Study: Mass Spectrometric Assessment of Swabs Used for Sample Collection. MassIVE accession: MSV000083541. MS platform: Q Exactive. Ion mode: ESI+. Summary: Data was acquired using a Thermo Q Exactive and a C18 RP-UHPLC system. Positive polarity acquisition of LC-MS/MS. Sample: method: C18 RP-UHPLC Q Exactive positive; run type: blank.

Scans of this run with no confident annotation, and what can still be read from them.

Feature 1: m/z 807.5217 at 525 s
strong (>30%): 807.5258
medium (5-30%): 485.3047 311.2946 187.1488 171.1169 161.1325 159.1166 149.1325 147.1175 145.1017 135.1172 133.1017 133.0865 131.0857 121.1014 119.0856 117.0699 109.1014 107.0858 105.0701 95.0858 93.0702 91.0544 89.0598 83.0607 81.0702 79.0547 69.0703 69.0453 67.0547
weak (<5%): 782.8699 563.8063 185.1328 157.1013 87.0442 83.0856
[M+K]+ of C40H80O13; a weak lead is CCCCCCCCCCCCCCCCCC(=O)OCCOCCOCCOCCOCCOCCOCCOCCOCCOCCOCCO or something close to it. This ion alone may not settle the call.

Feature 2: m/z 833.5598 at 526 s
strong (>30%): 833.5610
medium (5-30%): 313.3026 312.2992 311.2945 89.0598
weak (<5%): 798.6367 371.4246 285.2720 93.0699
Ion formula C42H82NaO14+; adduct and structure open. This ion alone may not settle the call.

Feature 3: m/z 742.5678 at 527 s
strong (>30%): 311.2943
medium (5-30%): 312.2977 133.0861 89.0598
Main product ions: 311.2943 C20H39O2+, 89.0598 C4H9O2+. [M+NH4]+ of C38H76O12; a weak lead is CCCCCCCCCCCCCCCCCC(=O)OCCOCCOCCOCCOCCOCCOCCOCCOCCOCCO or something close to it. Likely class: Fatty Acyls.
Chance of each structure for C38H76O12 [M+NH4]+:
- CCCCCCCCCCCCCCCCCC(=O)OCCOCCOCCOCCOCCOCCOCCOCCOCCOCCO, p=0.69
- not listed, p=0.31

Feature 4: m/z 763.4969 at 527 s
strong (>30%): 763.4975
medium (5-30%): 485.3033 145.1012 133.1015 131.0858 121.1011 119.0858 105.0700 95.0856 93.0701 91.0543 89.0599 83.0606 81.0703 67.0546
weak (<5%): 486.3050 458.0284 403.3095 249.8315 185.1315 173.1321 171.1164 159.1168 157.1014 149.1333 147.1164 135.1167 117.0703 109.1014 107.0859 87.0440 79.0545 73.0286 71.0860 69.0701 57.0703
Tentative composition C38H76KO12+. Likely class: Fatty Acyls. This ion alone may not settle the call.

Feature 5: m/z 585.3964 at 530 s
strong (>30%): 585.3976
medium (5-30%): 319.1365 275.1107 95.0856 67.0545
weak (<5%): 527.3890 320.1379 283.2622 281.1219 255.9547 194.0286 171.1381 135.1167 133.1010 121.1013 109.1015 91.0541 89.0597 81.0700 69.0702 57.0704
[M+Na]+ of C30H58O9; a weak lead is CCCCCCCCCCCCCCCCCC(=O)OCCOCCOCCOCCOCCOCC(=O)O or something close to it. This scan alone may not settle the call.
Chance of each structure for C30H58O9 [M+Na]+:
- CCCCCCCCCCCCCCCCCC(=O)OCCOCCOCCOCCOCCOCC(=O)O, p=0.66
- not listed, p=0.34

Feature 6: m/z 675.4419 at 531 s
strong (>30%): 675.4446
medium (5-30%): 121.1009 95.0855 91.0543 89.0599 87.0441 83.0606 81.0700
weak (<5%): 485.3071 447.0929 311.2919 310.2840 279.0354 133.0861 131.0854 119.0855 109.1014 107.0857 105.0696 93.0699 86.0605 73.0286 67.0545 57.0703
Tentative composition C37H64NaO9+. This ion alone may not settle the call.

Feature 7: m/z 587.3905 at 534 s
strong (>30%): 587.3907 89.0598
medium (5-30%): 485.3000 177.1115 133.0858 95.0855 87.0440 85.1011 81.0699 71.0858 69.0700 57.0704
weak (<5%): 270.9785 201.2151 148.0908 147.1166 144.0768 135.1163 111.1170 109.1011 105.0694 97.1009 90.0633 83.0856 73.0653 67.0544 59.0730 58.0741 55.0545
Low-mass fragments fit 89.0598 C4H9O2+, 71.0858 C5H11+, 57.0704 C4H9+. Possible markers: 89.0598 (polyethylene glycol unit). Candidate ion formulas, none certain: C30H55N2O9+ (97% of fragment height); C33H56NaO7+ (92% of fragment height). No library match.

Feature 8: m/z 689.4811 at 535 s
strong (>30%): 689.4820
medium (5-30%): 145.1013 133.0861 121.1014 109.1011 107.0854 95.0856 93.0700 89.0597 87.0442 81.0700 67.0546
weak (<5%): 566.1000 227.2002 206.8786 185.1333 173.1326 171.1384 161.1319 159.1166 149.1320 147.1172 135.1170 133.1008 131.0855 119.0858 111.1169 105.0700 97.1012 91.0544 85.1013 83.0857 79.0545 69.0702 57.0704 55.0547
Low-mass fragments fit 121.1014 C9H13+, 95.0856 C7H11+, 81.0700 C6H9+. Candidate ion formulas, none certain: C37H69O11+ (100% of fragment height). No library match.

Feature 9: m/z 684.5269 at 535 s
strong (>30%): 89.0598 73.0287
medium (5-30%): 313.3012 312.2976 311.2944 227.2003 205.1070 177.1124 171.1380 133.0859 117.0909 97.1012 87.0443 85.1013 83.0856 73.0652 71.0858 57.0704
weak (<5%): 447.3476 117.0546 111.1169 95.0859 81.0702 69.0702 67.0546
Low-mass fragments fit 89.0598 C4H9O2+, 73.0287 C3H5O2+, 71.0858 C5H11+. Possible markers: 89.0598 (polyethylene glycol unit). Formula: undetermined. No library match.

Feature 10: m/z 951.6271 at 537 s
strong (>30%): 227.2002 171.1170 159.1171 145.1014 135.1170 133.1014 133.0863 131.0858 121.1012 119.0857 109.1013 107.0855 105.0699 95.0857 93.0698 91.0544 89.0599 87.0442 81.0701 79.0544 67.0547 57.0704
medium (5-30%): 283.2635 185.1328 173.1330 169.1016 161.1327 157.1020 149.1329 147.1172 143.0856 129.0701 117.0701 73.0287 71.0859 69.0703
Low-mass fragments fit 95.0857 C7H11+, 89.0599 C4H9O2+, 81.0701 C6H9+. Possible markers: 89.0599 (polyethylene glycol unit). Formula: undetermined. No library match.

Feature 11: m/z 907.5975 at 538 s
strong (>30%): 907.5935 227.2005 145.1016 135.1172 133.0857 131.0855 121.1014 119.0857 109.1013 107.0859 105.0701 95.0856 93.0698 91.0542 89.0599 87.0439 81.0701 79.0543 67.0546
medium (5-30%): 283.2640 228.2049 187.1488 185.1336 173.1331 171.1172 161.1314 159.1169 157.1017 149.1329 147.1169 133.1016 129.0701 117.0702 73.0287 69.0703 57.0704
Low-mass fragments fit 95.0856 C7H11+, 89.0599 C4H9O2+, 81.0701 C6H9+. Possible markers: 89.0599 (polyethylene glycol unit). Formula: undetermined. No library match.

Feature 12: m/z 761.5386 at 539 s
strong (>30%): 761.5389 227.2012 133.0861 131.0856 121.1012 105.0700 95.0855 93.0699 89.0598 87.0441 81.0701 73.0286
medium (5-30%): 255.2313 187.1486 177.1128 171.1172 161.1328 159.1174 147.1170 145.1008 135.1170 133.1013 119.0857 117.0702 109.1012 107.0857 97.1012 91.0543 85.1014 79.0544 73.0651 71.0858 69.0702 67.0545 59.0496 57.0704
Low-mass fragments fit 121.1012 C9H13+, 89.0598 C4H9O2+, 81.0701 C6H9+. Possible markers: 89.0598 (polyethylene glycol unit). Formula: undetermined. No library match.

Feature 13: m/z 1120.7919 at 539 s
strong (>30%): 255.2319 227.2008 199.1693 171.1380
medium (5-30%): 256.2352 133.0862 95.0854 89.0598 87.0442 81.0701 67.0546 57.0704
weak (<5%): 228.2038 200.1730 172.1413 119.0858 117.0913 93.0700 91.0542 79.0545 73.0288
Low-mass fragments fit 95.0854 C7H11+, 89.0598 C4H9O2+, 57.0704 C4H9+. Formula: undetermined. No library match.

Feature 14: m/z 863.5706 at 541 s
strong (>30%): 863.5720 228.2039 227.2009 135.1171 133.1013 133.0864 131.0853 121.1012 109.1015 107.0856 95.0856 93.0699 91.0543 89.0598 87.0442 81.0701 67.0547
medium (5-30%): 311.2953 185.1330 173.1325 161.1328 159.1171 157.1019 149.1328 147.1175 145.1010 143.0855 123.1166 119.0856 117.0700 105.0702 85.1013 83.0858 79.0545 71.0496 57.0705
Low-mass fragments fit 95.0856 C7H11+, 89.0598 C4H9O2+, 81.0701 C6H9+. Possible markers: 89.0598 (polyethylene glycol unit). Formula: undetermined. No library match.

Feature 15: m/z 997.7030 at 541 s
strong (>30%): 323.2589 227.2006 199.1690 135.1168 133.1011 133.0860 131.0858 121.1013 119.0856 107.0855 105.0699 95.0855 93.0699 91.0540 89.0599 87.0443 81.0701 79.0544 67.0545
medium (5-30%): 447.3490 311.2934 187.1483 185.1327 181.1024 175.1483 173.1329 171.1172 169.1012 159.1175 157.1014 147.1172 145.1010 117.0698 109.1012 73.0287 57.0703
Tentative composition C50H102NaO17+. This ion alone may not settle the call.

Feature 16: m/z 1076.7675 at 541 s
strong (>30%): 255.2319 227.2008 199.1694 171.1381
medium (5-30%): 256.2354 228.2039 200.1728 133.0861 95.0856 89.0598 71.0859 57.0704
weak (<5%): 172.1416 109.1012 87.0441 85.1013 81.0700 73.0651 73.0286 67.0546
Low-mass fragments fit 171.1381 C10H19O2+, 89.0598 C4H9O2+, 57.0704 C4H9+. Formula: undetermined. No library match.
